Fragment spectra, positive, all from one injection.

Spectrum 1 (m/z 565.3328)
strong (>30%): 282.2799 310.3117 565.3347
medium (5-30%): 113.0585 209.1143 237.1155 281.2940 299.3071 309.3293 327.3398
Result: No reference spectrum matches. No confident formula. Retention 591 s.

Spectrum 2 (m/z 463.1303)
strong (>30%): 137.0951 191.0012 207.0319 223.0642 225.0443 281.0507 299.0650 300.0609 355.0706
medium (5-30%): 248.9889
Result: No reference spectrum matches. No confident formula. Retention 595 s.

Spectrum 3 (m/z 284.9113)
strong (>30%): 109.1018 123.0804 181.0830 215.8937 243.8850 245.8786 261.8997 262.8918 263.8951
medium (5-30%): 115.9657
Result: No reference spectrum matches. No confident formula. Retention 582 s.

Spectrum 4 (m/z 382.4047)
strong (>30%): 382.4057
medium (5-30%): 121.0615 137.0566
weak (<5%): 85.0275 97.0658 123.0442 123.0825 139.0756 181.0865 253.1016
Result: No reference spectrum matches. No confident formula. Low-mass fragments fit 97.0658 C6H9O+. Retention 588 s.

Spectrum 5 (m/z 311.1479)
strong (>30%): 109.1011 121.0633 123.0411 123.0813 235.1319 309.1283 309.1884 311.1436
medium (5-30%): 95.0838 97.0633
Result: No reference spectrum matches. No confident formula. Low-mass fragments fit 123.0813 C8H11O+, 109.1011 C8H13+. Retention 600 s.

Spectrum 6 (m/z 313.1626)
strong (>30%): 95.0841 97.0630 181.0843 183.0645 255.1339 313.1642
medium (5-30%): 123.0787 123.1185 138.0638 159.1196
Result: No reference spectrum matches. No confident formula. Retention 587 s.

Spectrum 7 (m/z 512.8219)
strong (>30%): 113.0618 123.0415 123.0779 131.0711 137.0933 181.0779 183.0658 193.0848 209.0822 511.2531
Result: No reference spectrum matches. No confident formula. Low-mass fragments fit 131.0711 C6H11O3+. Retention 587 s.

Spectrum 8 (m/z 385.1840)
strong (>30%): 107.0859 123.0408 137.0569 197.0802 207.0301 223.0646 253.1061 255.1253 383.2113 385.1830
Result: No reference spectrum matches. No confident formula. Low-mass fragments fit 107.0859 C8H11+. Retention 601 s.

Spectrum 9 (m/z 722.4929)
strong (>30%): 123.0414 327.0772 [C18H16O4P+] 383.1412 [C22H24O4P+] 439.2071 495.2661 [C30H40O4P+] 663.4567 [C42H64O4P+ loss of C2H5NO] 664.4529 [C41H63NO4P+ loss of C3H6O]
medium (5-30%): 197.0764 496.2745 [C30H41O4P+•] 608.3939
Result: Tentative composition C44H69NO5P+. Retention 582 s.

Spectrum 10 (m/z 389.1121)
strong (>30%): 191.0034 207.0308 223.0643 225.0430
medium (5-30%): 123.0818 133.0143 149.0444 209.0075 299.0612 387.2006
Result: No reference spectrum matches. No confident formula. Retention 579 s.

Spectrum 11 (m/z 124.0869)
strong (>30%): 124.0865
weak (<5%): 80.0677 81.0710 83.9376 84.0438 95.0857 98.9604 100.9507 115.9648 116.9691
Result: Tentative composition C6H10N3+. This scan alone may not settle the call. Retention 599 s.

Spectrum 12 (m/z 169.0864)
strong (>30%): 109.0658 [C7H9O+ loss of C2H4O2] 123.0810 [C8H11O+ loss of CH2O2] 169.0865 [C9H13O3+ precursor]
medium (5-30%): 109.0989 111.0473 111.0780 116.9822 126.0663 127.0746 [C7H11O2+ loss of C2H2O] 141.0907 [C8H13O2+ loss of CO]
Result: Ion C9H13O3+, likely [M+H]+ of C9H12O3; structure open. Retention 583 s.
Structure candidates for C9H12O3 [M+H]+, most likely first: 3-(3-methylbut-2-enyl)oxolane-2,5-dione, CC(C)=CCC1CC(=O)OC1=O, p=11%; something else, p=89%

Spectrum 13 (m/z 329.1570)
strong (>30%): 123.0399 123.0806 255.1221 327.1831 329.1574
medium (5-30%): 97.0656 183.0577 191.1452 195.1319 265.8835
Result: Tentative composition C14H26NaO7+. This ion alone may not settle the call. Some main peaks are unassigned, so the spectrum may be mixed. Retention 589 s.

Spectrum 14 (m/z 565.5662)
strong (>30%): 281.2976 282.2801 [C18H36NO+] 299.3061 [C18H39N2O+] 309.3279 [C20H41N2+] 310.3112 [C20H40NO+] 327.3369 [C20H43N2O+] 565.5695 [C36H73N2O2+ precursor]
medium (5-30%): 283.2852 311.3148 328.3381
Result: Likely N-[2-(hexadecanoylamino)ethyl]octadecanamide, CCCCCCCCCCCCCCCCCC(=O)NCCNC(=O)CCCCCCCCCCCCCCC or a close isomer (C36H72N2O2, [M+H]+). Retention 593 s.
Structure candidates for C36H72N2O2 [M+H]+, most likely first: N-[2-(hexadecanoylamino)ethyl]octadecanamide, CCCCCCCCCCCCCCCCCC(=O)NCCNC(=O)CCCCCCCCCCCCCCC, p=71%; something else, p=29%

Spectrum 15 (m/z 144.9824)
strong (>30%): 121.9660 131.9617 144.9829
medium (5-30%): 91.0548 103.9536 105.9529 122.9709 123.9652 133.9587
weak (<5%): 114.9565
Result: Likely inorganic or metal-containing ion. Retention 599 s.

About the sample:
Species: Eggerthella lenta
Mass spectrometer: maXis
Preparation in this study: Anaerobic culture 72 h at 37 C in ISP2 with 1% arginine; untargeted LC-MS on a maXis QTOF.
Strain: ATCC25559
Method: maXis
Medium: ISP2 with 1% arginine
Time: 72 h
Setting: anaerobic, 37 C
Project: UCSF E lenta cultures of 30 isolates
Keywords: culture
MassIVE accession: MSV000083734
